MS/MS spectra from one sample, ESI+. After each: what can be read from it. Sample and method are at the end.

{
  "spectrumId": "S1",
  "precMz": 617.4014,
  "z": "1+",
  "peak_list": [[209.1283, 100, "C11H17N2O2+"], [181.1334, 77, "C10H17N2O+"], [86.0964, 64, "C5H12N+"], [322.2122, 56, "C17H28N3O3+"], [185.1647, 19, "C10H21N2O+"], [72.0808, 16, "C4H10N+"], [421.2805, 11, "C22H37N4O4+"], [393.2857, 9, "C21H37N4O3+"], [296.1966, 8, "C15H26N3O3+"], [213.1595, 8, "C11H21N2O2+"], [153.1386, 6, "C9H17N2+"], [210.1317, 6], [294.2174, 6, "C16H28N3O2+"], [323.2154, 5], [409.2805, 5, "C21H37N4O4+"], [68.0493, 4, "C4H6N+"], [182.1370, 4], [197.1285, 4, "C10H17N2O2+"]]
}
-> Best ion formula, uncertain: C32H53N6O6+. Retention 313 s.

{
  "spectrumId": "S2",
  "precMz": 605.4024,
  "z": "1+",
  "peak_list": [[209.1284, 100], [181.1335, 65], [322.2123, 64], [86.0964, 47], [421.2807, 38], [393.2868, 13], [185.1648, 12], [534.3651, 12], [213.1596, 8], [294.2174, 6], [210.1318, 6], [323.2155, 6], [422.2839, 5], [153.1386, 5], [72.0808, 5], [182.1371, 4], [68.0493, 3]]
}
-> Small ions: 153.1386 C9H17N2+, 86.0964 C5H12N+. Possible markers: 86.0964 (leucine or isoleucine immonium). Candidate ion formulas, none certain: C31H53N6O6+ 0.16. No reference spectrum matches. Retention 319 s.

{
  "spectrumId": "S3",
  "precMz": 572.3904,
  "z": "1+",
  "peak_list": [[86.0964, 100, "C5H12N+"], [100.1121, 72, "C6H14N+"], [228.1594, 58, "C12H22NO3+"], [214.1438, 34, "C11H20NO3+"], [200.1645, 28, "C11H22NO2+"], [572.3904, 20, "precursor"], [210.1489, 19, "C12H20NO2+"], [341.2433, 14, "C18H33N2O4+"], [459.3064, 7, "C23H43N2O7+"], [196.1332, 7, "C11H18NO2+"], [313.2484, 6, "C17H33N2O3+"], [186.1489, 6, "C10H20NO2+"], [327.2274, 5, "C17H31N2O4+"], [182.1539, 5, "C11H20NO+"], [359.2540, 5, "C18H35N2O5+"], [441.2955, 5, "C23H41N2O6+"], [69.0700, 4, "C5H9+"], [229.1628, 4], [445.2909, 4, "C22H41N2O7+"], [72.0808, 3]]
}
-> Ion C29H54N3O8+, likely [M+H]+ of C29H53N3O8; structure open. Class: Peptidomimetics. Retention 322 s.

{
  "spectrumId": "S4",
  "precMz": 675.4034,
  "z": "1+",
  "peak_list": [[675.4038, 100, "precursor"], [631.3784, 11, "C30H52N6NaO7+ loss of C2H4O"], [657.3940, 5, "C32H54N6NaO7+ loss of H2O"], [629.3990, 2, "C31H54N6NaO6+ loss of CH2O2"], [632.3817, 2], [603.3842, 2], [585.3732, 2, "C29H50N6NaO5+ loss of C3H6O3"], [647.4095, 2, "C31H56N6NaO7+ loss of CO"], [528.3523, 1], [613.3652, 1], [658.3984, 1], [415.2663, 1]]
}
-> Best ion formula, uncertain: C32H56N6NaO8+. This ion alone may not settle the call. Retention 317 s.

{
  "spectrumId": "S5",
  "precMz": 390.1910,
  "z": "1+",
  "peak_list": [[241.1223, 100, "C16H17O2+"], [211.0600, 66, "C10H11O5+"], [269.1173, 66, "C17H17O3+"], [199.1118, 36, "C14H15O+"], [223.1118, 23, "C16H15O+"], [227.1065, 22, "C15H15O2+"], [251.1067, 22], [213.1273, 19, "C15H17O+"], [357.0968, 19], [301.1432, 17, "C18H21O4+ loss of C3H7NO2"], [137.0598, 16, "C8H9O2+"], [226.0989, 16, "C15H14O2+•"], [212.0635, 14], [195.1169, 13, "C15H15+"], [149.0233, 13, "C8H5O3+"], [273.1486, 12, "C17H21O3+"], [90.0550, 12, "C3H8NO2+"], [188.0832, 11, "C12H12O2+•"], [117.0699, 11, "C9H9+"], [69.0336, 11, "C4H5O+"], [135.0441, 10, "C8H7O2+"], [358.1003, 10], [242.1259, 10], [109.0649, 8, "C7H9O+"], [329.1020, 8], [138.0546, 7, "C7H8NO2+"], [159.0805, 7, "C11H11O+"], [213.0921, 7]]
}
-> Ion C21H28NO6+, likely [M+H]+ of C21H27NO6; structure open. Retention 312 s.

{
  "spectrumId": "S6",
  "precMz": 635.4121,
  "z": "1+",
  "peak_list": [[209.1284, 100, "C11H17N2O2+"], [181.1335, 68, "C10H17N2O+"], [322.2123, 63, "C17H28N3O3+"], [86.0964, 57, "C5H12N+"], [421.2806, 24, "C22H37N4O4+"], [185.1648, 17, "C10H21N2O+"], [393.2859, 14], [72.0808, 10, "C4H10N+"], [213.1597, 9, "C11H21N2O2+"], [215.1390, 8, "C10H19N2O3+"], [282.1811, 7, "C14H24N3O3+"], [294.2175, 6, "C16H28N3O2+"], [323.2151, 6], [296.1966, 6, "C15H26N3O3+"], [617.4012, 6, "C32H53N6O6+ loss of H2O"], [210.1319, 6], [153.1386, 5, "C9H17N2+"], [310.1761, 5, "C15H24N3O4+"], [409.2812, 4, "C21H37N4O4+"], [422.2834, 3], [68.0493, 3], [182.1372, 3]]
}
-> Ion C32H55N6O7+, likely [M+H]+ of C32H54N6O7; structure open. Class: Carboxylic acids and derivatives. Retention 316 s.

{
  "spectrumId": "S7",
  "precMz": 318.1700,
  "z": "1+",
  "peak_list": [[287.0187, 100], [199.1118, 52, "C14H15O+"], [241.1223, 32, "C16H17O2+ loss of C2H7NO2"], [227.1066, 30, "C15H15O2+ loss of C3H9NO2"], [195.1169, 16, "C15H15+"], [147.0805, 16, "C10H11O+"], [223.1118, 15, "C16H15O+ loss of C2H9NO3"], [152.0708, 13, "C8H10NO2+"], [269.1170, 13, "C17H17O3+ loss of CH7NO"], [286.1439, 13, "C17H20NO3+ loss of CH4O"], [305.0291, 12], [171.0805, 11, "C12H11O+"], [109.0649, 11, "C7H9O+"], [171.1168, 10, "C13H15+"], [213.1273, 8, "C15H17O+"], [143.0857, 7, "C11H11+"], [175.0389, 7, "C10H7O3+"], [159.0805, 7, "C11H11O+"], [251.1068, 6, "C17H15O2+ loss of CH9NO2"], [209.0961, 6, "C15H13O+"], [181.1012, 6, "C14H13+"], [259.1327, 6, "C16H19O3+ loss of C2H5NO"], [268.1331, 5, "C17H18NO2+ loss of CH6O2"], [121.0648, 5, "C8H9O+"], [119.0857, 4, "C9H11+"], [200.1154, 4], [258.1489, 4, "C16H20NO2+ loss of C2H4O2"], [240.1384, 4, "C16H18NO+ loss of C2H6O3"]]
}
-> Best ion formula, uncertain: C18H24NO4+. Retention 304 s.

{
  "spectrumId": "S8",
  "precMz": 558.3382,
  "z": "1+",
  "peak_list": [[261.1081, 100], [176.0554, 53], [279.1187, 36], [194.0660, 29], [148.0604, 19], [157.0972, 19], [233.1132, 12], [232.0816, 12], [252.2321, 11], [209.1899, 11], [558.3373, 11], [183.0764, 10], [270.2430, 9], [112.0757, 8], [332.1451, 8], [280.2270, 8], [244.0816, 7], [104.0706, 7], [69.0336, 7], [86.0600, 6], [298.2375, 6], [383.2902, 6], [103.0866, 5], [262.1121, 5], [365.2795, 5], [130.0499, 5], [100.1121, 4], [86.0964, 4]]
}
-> Small ions: 157.0972 C7H13N2O2+, 112.0757 C6H10NO+, 104.0706 C4H10NO2+, 103.0866 C4H11N2O+, 86.0600 C4H8NO+, 69.0336 C4H5O+. Formula: undetermined. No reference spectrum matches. Retention 316 s.

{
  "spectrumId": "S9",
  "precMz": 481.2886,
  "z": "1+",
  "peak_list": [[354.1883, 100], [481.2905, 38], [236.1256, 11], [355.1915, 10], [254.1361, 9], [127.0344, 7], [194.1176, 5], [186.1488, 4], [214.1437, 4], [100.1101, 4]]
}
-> Candidate ion formulas, none certain: C23H42N2NaO7+ 0.19. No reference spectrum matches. Retention 323 s.

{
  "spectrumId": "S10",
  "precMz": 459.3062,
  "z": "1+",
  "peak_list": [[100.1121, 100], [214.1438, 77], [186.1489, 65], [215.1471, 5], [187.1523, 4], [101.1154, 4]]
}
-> Small ions: 100.1121 C6H14N+. Candidate ion formulas, none certain: C23H43N2O7+ 0.35. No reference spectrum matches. Retention 322 s.

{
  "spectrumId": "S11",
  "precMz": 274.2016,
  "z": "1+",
  "peak_list": [[174.1488, 100, "C9H20NO2+"], [100.1121, 99, "C6H14N+"], [247.0965, 7], [200.1646, 7, "C11H22NO2+ loss of C3H6O2"], [228.1594, 6, "C12H22NO3+ loss of C2H6O"], [175.1523, 6], [101.1154, 4], [274.2012, 3, "precursor"]]
}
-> Ion C14H28NO4+, likely [M+H]+ of C14H27NO4; structure open. Class: Carboxylic acids and derivatives. Retention 322 s.
Chance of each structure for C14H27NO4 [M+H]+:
CCOC(=O)C(CC(C)C)N(C)C(=O)OC(C)(C)C 0.18
CCOC(=O)C(CC(C)CC)NC(=O)OC(C)(C)C 0.06
not listed 0.76

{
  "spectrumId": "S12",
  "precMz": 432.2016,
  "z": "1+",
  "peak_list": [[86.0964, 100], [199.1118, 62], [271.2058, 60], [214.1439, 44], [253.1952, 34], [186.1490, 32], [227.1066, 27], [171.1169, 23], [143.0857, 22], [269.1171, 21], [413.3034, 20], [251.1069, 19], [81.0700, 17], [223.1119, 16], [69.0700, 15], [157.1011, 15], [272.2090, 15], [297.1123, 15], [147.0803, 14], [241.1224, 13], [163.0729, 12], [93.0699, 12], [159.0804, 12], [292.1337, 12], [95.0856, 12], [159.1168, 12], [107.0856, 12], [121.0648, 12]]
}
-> Candidate ion formulas, none certain: C23H30NO7+ 0.80. Assuming C23H30NO7+: fragment formulas: 297.1123 C18H17O4+, 271.2058 C19H27O+, 269.1171 C17H17O3+, 253.1952 C19H25+, 251.1069 C17H15O2+, 241.1224 C16H17O2+, 227.1066 C15H15O2+, 223.1119 C16H15O+, 214.1439 C11H20NO3+, 199.1118 C14H15O+, 186.1490 C10H20NO2+, 171.1169 C13H15+, 159.1168 C12H15+, 159.0804 C11H11O+, 157.1011 C12H13+, 147.0803 C10H11O+, 143.0857 C11H11+, 121.0648 C8H9O+, 107.0856 C8H11+, 95.0856 C7H11+, 93.0699 C7H9+, 81.0700 C6H9+, 69.0700 C5H9+. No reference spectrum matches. Retention 319 s.

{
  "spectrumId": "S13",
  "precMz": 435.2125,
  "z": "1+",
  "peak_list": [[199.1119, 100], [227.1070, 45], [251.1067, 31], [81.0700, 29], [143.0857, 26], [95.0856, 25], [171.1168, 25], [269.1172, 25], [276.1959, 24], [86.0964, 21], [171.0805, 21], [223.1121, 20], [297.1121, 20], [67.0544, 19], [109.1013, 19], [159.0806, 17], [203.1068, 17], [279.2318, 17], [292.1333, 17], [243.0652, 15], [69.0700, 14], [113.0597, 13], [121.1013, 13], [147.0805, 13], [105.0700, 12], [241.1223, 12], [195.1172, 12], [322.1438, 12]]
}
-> Candidate ion formulas, none certain: C22H31N2O7+ 0.66. If right, neutral C22H30N2O7, [M+H]+. Assuming C22H31N2O7+: fragment formulas: 322.1438 C20H20NO3+, 292.1333 C19H18NO2+, 276.1959 C17H26NO2+, 269.1172 C17H17O3+, 243.0652 C14H11O4+, 241.1223 C16H17O2+, 227.1070 C15H15O2+, 223.1121 C16H15O+, 203.1068 C13H15O2+, 199.1119 C14H15O+, 195.1172 C15H15+, 171.1168 C13H15+, 171.0805 C12H11O+, 159.0806 C11H11O+, 147.0805 C10H11O+, 143.0857 C11H11+, 121.1013 C9H13+, 113.0597 C6H9O2+, 109.1013 C8H13+, 105.0700 C8H9+, 95.0856 C7H11+, 86.0964 C5H12N+, 81.0700 C6H9+, 69.0700 C5H9+, 67.0544 C5H7+. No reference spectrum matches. Retention 307 s.

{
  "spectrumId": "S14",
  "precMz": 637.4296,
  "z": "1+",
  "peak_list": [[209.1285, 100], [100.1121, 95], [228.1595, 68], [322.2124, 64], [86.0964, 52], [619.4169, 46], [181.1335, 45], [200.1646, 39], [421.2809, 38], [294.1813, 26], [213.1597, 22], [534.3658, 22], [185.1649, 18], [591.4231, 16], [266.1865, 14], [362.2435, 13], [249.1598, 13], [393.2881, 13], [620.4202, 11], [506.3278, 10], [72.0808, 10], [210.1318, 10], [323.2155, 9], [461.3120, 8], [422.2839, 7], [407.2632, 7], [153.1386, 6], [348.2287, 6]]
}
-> Neutral losses: CH2O2 to 591.4231. Candidate ion formulas, none certain: C32H57N6O7+ 0.67. If right, neutral C32H56N6O7, [M+H]+. Assuming C32H57N6O7+: main product ions: 619.4169 C32H55N6O6+, 591.4231 C31H55N6O5+, 534.3658 C28H48N5O5+, 461.3120 C25H41N4O4+, 421.2809 C22H37N4O4+, 362.2435 C20H32N3O3+, 348.2287 C19H30N3O3+, 322.2124 C17H28N3O3+, 294.1813 C15H24N3O3+, 266.1865 C14H24N3O2+, 249.1598 C14H21N2O2+, 228.1595 C12H22NO3+, 213.1597 C11H21N2O2+, 209.1285 C11H17N2O2+, 200.1646 C11H22NO2+, 185.1649 C10H21N2O+, 181.1335 C10H17N2O+, 153.1386 C9H17N2+, 100.1121 C6H14N+, 86.0964 C5H12N+, 72.0808 C4H10N+. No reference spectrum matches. Retention 321 s.

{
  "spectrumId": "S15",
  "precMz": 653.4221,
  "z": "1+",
  "peak_list": [[209.1283, 100, "C11H17N2O2+"], [322.2121, 65, "C17H28N3O3+"], [86.0964, 62, "C5H12N+"], [181.1334, 61, "C10H17N2O+"], [421.2803, 30], [198.1488, 19, "C11H20NO2+"], [185.1646, 17, "C10H21N2O+"], [393.2861, 15], [617.4009, 12, "C32H53N6O6+ loss of 2 H2O"], [72.0808, 9, "C4H10N+"], [213.1593, 9, "C11H21N2O2+"], [215.1389, 7, "C10H19N2O3+"], [170.1539, 7, "C10H20NO+"], [100.1120, 7, "C6H14N+"], [294.2173, 7, "C16H28N3O2+"], [296.1965, 7, "C15H26N3O3+"], [323.2153, 6], [210.1317, 6], [409.2809, 4], [422.2841, 4], [212.1643, 4], [153.1384, 4], [182.1369, 3], [199.1523, 3], [314.2072, 3]]
}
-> Best ion formula, uncertain: C32H57N6O8+. This ion alone may not settle the call. Retention 312 s.

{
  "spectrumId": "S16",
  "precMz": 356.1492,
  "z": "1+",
  "peak_list": [[356.1490, 100, "precursor"], [328.1543, 11, "C19H22NO4+ loss of CO"], [243.0653, 9, "C14H11O4+"], [147.0805, 4, "C10H11O+"], [243.1249, 3, "C15H17NO2+•"], [342.0732, 2], [119.0855, 2, "C9H11+"], [233.0806, 2, "C13H13O4+"], [84.0808, 2, "C5H10N+"], [245.0810, 2, "C14H13O4+"], [189.0913, 1, "C12H13O2+"], [124.0393, 1, "C6H6NO2+"], [324.1592, 1], [190.0861, 1, "C11H12NO2+"], [329.1566, 1], [81.0699, 1, "C6H9+"], [301.0702, 1], [163.0730, 1], [211.1120, 1, "C15H15O+"], [215.0704, 1, "C13H11O3+"], [242.0808, 1, "C14H12NO3+"], [311.1275, 1, "C19H19O4+ loss of CH3NO"], [329.1024, 1], [225.1283, 1, "C16H17O+"], [327.0503, 1], [69.0699, 1, "C5H9+"], [253.1231, 1, "C17H17O2+"], [95.0856, 1, "C7H11+"]]
}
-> Best ion formula, uncertain: C20H22NO5+. Retention 319 s.

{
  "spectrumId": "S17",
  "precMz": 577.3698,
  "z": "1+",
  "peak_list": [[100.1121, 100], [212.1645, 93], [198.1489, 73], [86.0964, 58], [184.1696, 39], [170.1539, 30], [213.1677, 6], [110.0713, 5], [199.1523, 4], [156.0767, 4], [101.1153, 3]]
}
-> Small ions: 170.1539 C10H20NO+, 110.0713 C5H8N3+, 100.1121 C6H14N+, 86.0964 C5H12N+. Possible markers: 86.0964 (leucine or isoleucine immonium). Formula: undetermined. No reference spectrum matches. Retention 322 s.

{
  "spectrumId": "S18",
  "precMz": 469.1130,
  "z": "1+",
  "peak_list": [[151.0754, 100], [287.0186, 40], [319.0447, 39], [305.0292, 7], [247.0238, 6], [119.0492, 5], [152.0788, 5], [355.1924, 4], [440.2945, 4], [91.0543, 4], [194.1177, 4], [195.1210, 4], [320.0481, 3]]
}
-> Formula: undetermined. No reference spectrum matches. Retention 314 s.

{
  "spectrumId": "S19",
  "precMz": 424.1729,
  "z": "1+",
  "peak_list": [[424.1728, 100, "precursor"], [165.0910, 10, "C10H13O2+"], [231.0288, 7, "C12H7O5+"], [274.1051, 6, "C13H17NNaO4+"], [281.1149, 3, "C16H18NaO3+"], [81.0699, 2, "C6H9+"], [109.1012, 2, "C8H13+"], [406.1628, 2, "C22H25NNaO5+ loss of H2O"], [95.0856, 2, "C7H11+"], [255.1358, 1, "C15H20NaO2+"], [265.1585, 1, "C19H21O+"], [146.0925, 1], [363.1207, 1, "C20H20NaO5+ loss of C2H7NO"], [261.0392, 1, "C13H9O6+"], [107.0856, 1, "C8H11+"], [381.1677, 1, "C21H26NaO5+ loss of HNCO"], [407.1115, 1], [85.0648, 1, "C5H9O+"], [310.1625, 1], [210.0372, 1, "C7H9NNaO5+"], [67.0544, 1, "C5H7+"], [135.0805, 1, "C9H11O+"], [121.1011, 1, "C9H13+"], [164.0314, 1, "C6H7NNaO3+"], [93.0700, 1, "C7H9+"], [260.0889, 1, "C12H15NNaO4+"], [348.0990, 1], [165.0398, 1, "C5H9O6+"]]
}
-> Best ion formula, uncertain: C22H27NNaO6+. Retention 316 s.
Chance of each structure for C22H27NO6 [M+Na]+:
COc1ccc(CCNC(=O)C=Cc2cc(OC)c(OC)c(OC)c2)cc1OC 0.10
not listed 0.90

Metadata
Species: Alternaria
Mass spectrometer: Q Exactive
Study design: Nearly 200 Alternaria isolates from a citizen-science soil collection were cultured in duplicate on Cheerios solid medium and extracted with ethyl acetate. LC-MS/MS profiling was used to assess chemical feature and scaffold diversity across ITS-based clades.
This injection: material: fungal culture extract; time: 3 weeks; method: C18 reverse phase, positive ESI, Q Exactive; extract: ethyl acetate
Dataset: Chemical and Genetic Fungal Diversity
Tags: LCMS, ALTERNARIA
Accession: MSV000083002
